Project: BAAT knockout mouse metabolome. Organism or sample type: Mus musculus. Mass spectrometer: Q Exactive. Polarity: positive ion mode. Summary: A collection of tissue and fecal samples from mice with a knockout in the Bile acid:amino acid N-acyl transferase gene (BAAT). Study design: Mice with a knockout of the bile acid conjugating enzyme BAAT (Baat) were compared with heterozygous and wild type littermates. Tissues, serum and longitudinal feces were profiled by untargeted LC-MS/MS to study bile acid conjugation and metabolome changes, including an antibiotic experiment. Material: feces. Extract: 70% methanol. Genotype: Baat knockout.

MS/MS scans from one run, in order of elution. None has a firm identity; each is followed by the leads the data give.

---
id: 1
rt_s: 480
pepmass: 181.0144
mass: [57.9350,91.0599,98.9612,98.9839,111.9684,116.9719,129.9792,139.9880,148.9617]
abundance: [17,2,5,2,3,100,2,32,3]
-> Reads as inorganic or metal-containing ion.

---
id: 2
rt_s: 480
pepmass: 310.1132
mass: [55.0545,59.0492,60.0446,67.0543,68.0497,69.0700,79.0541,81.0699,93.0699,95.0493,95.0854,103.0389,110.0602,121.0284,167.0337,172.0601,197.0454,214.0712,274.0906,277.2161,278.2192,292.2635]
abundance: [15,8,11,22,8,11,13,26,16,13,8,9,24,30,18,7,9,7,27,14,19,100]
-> Fragments: 167.0337 C8H7O4+, 121.0284 C7H5O2+, 110.0602 C6H8NO+, 93.0699 C7H9+, 81.0699 C6H9+, 67.0543 C5H7+. Ion formula C11H20NO9+; adduct and structure open.

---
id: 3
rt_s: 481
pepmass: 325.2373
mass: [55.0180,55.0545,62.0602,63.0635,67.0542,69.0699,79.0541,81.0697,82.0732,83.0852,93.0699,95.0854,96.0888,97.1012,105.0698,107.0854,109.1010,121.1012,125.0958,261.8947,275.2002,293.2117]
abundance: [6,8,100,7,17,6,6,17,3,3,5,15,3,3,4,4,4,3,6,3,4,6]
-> Ion formula C19H33O4+; adduct and structure open. This scan alone may not settle the call. Much of the strong signal is not assigned to this ion.
